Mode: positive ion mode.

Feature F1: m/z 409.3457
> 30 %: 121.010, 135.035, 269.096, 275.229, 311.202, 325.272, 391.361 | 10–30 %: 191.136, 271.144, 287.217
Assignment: Ion formula C29H45O+; adduct and structure open. A better scan would help confirm this. Some main peaks are unassigned, so the spectrum may be mixed. tR 1041 s.

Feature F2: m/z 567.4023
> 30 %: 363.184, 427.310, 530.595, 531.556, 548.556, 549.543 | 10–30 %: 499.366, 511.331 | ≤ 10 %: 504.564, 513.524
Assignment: Ion formula C36H55O5+; adduct and structure open. A better scan would help confirm this. Some main peaks are unassigned, so the spectrum may be mixed. tR 1013 s.

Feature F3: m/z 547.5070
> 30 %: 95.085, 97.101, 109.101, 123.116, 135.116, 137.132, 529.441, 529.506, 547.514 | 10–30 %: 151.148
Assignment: Fragments with one fitting formula: 151.148 C11H19+, 137.132 C10H17+, 135.116 C10H15+, 123.116 C9H15+, 109.101 C8H13+, 97.101 C7H13+, 95.085 C7H11+. tR 1016 s.

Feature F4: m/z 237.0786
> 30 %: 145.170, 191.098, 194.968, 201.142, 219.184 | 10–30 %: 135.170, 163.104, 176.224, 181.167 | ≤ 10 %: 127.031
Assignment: Tentative composition C12H14ClN2O+. A better scan would help confirm this. Some main peaks are unassigned, so the spectrum may be mixed. tR 1025 s.

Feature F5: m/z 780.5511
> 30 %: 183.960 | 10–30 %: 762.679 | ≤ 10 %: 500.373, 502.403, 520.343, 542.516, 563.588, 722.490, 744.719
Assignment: Tentative composition C44H79NO8P+. Some main peaks are unassigned, so the spectrum may be mixed. tR 995 s.

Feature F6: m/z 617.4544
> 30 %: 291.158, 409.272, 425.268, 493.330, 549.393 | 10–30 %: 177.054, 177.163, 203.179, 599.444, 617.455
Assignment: Precursor loses H2O to 599.444, C5H8 to 549.393. Ranked ion formulas (unconfirmed): C41H61O4+ (100% of fragment height). If right, neutral C41H60O4, [M+H]+. Under C41H61O4+: fragment formulas: 599.444 C41H59O3+, 549.393 C36H53O4+, 493.330 C32H45O4+, 425.268 C27H37O4+, 409.272 C27H37O3+, 291.158 C17H23O4+, 203.179 C15H23+, 177.163 C13H21+, 177.054 C10H9O3+. tR 988 s.

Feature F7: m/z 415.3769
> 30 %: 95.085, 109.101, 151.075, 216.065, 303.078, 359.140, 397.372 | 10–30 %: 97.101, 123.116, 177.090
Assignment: Ion C25H51O4+, likely [M+H]+ of C25H50O4; structure open. tR 1039 s.

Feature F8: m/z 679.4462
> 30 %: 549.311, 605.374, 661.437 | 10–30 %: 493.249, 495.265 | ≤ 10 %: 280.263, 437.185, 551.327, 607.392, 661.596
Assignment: Precursor loses H2O to 661.437. Ranked ion formulas (unconfirmed): C44H59N2O4+ (93% of fragment height). tR 994 s.

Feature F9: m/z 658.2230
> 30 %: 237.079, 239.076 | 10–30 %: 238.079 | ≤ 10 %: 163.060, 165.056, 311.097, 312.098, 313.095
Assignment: Ranked ion formulas (unconfirmed): C34H37NNaO11+ (100% of fragment height). tR 1022 s.

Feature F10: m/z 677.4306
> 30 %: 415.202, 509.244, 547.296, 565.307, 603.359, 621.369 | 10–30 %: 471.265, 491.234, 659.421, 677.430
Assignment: Tentative composition C42H62O5P+. tR 1036 s.
Peaks: 677.430 C42H62O5P+ precursor; 659.421 C42H60O4P+; 621.369 C38H54O5P+; 603.359 C38H52O4P+; 565.307 C34H46O5P+; 547.296 C34H44O4P+; 509.244 C30H38O5P+; 491.234 C30H36O4P+; 471.265 C28H40O4P+; 415.202 C24H32O4P+

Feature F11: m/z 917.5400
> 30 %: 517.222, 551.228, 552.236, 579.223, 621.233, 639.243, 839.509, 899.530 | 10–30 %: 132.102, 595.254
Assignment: Precursor loses H2O to 899.530. Fragments with one fitting formula: 132.102 C6H14NO2+. tR 1048 s.

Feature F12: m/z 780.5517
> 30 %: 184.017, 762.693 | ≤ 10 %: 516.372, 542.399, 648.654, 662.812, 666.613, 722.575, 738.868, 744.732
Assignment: Tentative composition C44H79NO8P+. A better scan would help confirm this. tR 1034 s.

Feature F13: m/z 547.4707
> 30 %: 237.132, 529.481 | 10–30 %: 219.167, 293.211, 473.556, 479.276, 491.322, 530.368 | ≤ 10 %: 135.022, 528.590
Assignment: Ion formula C35H63O4+; adduct and structure open. A better scan would help confirm this. Some main peaks are unassigned, so the spectrum may be mixed. tR 1048 s.

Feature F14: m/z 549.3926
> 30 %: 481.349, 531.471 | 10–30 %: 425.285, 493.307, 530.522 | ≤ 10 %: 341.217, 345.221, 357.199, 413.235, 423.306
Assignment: Tentative composition C36H53O4+. A better scan would help confirm this. tR 1000 s.

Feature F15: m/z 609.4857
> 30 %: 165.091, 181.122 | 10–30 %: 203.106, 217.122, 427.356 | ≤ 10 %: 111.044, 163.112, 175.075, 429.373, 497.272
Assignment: Tentative composition C40H65O4+. tR 1036 s.
Peaks: 427.356 C29H47O2+; 217.122 C14H17O2+; 203.106 C13H15O2+; 181.122 C11H17O2+; 165.091 C10H13O2+; 163.112 C11H15O+; 111.044 C6H7O2+

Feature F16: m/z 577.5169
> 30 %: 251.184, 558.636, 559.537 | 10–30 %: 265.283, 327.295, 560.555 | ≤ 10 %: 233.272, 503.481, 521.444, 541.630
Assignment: Ion formula C37H69O4+; adduct and structure open. A better scan would help confirm this. tR 1037 s.

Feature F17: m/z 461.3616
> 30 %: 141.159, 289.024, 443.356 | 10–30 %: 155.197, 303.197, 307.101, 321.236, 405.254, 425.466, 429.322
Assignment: Tentative composition C29H49O4+. tR 1006 s.

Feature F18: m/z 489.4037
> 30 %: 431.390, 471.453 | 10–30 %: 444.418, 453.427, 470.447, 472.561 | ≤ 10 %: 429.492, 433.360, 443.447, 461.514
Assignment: Tentative composition C30H53N2O3+. A better scan would help confirm this. tR 987 s.

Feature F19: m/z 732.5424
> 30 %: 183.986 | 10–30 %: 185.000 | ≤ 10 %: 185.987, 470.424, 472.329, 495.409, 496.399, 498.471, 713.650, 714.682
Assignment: Tentative composition C40H77NO8P+. What was isolated is the M+2 isotope of that ion. tR 1025 s.

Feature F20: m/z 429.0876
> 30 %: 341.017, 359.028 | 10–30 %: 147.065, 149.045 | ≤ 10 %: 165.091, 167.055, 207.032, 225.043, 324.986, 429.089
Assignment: Reads as siloxane background ion. tR 1009 s.

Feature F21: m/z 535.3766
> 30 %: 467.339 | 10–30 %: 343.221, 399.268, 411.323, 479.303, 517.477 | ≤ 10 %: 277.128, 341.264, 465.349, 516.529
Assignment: Tentative composition C35H51O4+. A better scan would help confirm this. Some main peaks are unassigned, so the spectrum may be mixed. tR 1014 s.

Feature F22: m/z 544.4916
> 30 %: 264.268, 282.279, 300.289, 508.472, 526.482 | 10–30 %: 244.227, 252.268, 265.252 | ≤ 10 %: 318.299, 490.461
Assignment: Tentatively the lipid Cer 32:0;O4 (C32H65NO5, [M+H]+). tR 1027 s.
Peaks: 526.482 C32H64NO4+; 508.472 C32H62NO3+; 490.461 C32H60NO2+; 318.299 C18H40NO3+; 300.289 C18H38NO2+; 282.279 C18H36NO+; 265.252 C18H33O+; 264.268 C18H34N+; 252.268 C17H34N+; 244.227 C14H30NO2+

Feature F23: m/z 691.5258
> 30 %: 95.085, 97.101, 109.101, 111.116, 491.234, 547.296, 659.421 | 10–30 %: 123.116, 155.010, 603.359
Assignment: Fragments with one fitting formula: 123.116 C9H15+, 111.116 C8H15+, 109.101 C8H13+, 97.101 C7H13+, 95.085 C7H11+. tR 993 s.

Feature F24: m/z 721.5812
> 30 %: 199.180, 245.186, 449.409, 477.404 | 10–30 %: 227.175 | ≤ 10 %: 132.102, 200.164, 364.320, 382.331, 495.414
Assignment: Fragments with one fitting formula: 132.102 C6H14NO2+. Ranked ion formulas (unconfirmed): C39H82N2O7P+ (93% of fragment height). tR 989 s.

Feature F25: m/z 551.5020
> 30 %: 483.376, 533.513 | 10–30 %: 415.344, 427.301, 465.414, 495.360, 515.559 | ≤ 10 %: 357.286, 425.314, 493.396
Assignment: Ion formula C35H67O4+; adduct and structure open. A better scan would help confirm this. Some main peaks are unassigned, so the spectrum may be mixed. tR 1013 s.

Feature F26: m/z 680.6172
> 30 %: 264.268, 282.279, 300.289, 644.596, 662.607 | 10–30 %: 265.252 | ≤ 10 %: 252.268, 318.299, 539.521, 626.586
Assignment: Probably Cer 42:2;O4, C42H81NO5, as [M+H]+. tR 1048 s.
Peaks: 662.607 C42H80NO4+; 644.596 C42H78NO3+; 626.586 C42H76NO2+; 318.299 C18H40NO3+; 300.289 C18H38NO2+; 282.279 C18H36NO+; 265.252 C18H33O+; 264.268 C18H34N+; 252.268 C17H34N+

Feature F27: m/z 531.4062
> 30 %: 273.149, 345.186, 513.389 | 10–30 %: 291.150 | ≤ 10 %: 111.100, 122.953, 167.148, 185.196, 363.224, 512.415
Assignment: Tentative composition C30H59O5S+. A better scan would help confirm this. Some main peaks are unassigned, so the spectrum may be mixed. tR 1021 s.

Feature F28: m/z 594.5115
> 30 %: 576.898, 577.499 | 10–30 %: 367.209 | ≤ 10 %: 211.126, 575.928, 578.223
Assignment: Reads as inorganic or metal-containing ion. tR 1047 s.

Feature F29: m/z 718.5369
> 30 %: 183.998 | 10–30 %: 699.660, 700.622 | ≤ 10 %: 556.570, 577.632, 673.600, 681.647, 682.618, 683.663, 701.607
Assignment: Tentative composition C39H77NO8P+. A better scan would help confirm this. Some main peaks are unassigned, so the spectrum may be mixed. tR 1045 s.

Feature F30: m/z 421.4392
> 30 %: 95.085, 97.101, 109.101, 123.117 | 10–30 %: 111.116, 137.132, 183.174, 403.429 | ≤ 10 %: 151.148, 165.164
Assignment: Ion C29H57O+, likely [M+H]+ of C29H56O; structure open. tR 1043 s.
Ranked candidates for C29H56O [M+H]+: 0.18 nonacos-10-en-2-one, CCCCCCCCCCCCCCCCCCC=CCCCCCCCC(C)=O; 0.82 not listed
Peaks: 403.429 C29H55+; 183.174 C12H23O+; 165.164 C12H21+; 151.148 C11H19+; 137.132 C10H17+; 123.117 C9H15+; 111.116 C8H15+; 109.101 C8H13+; 97.101 C7H13+; 95.085 C7H11+

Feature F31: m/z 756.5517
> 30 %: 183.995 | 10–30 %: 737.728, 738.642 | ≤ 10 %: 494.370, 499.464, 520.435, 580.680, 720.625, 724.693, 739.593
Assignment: Ion C42H79NO8P+, likely [M+H]+ of C42H78NO8P; structure open. Class: Glycerophospholipids. tR 1054 s.

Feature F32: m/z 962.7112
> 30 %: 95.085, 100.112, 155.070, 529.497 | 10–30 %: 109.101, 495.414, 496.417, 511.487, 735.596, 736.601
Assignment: Fragments with one fitting formula: 109.101 C8H13+, 100.112 C6H14N+, 95.085 C7H11+. tR 1052 s.

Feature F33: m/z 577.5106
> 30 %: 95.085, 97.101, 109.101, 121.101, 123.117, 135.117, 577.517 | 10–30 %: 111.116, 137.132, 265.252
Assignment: Fragments with one fitting formula: 137.132 C10H17+, 135.117 C10H15+, 123.117 C9H15+, 121.101 C9H13+, 111.116 C8H15+, 109.101 C8H13+, 97.101 C7H13+, 95.085 C7H11+. Ranked ion formulas (unconfirmed): C32H69N2O6+ (97% of fragment height). tR 1051 s.

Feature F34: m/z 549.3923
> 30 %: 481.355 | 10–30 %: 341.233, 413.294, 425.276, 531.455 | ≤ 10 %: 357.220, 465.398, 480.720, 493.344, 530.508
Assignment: Tentative composition C36H53O4+. A better scan would help confirm this. Some main peaks are unassigned, so the spectrum may be mixed. tR 1041 s.

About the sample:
Source given for the study: soil microbial community
Acquired on: LTQ Orbitrap Velos Pro
Time: 180 min after wet-up
Method: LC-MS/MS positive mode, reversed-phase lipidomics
Material: arid grassland soil
Treatment: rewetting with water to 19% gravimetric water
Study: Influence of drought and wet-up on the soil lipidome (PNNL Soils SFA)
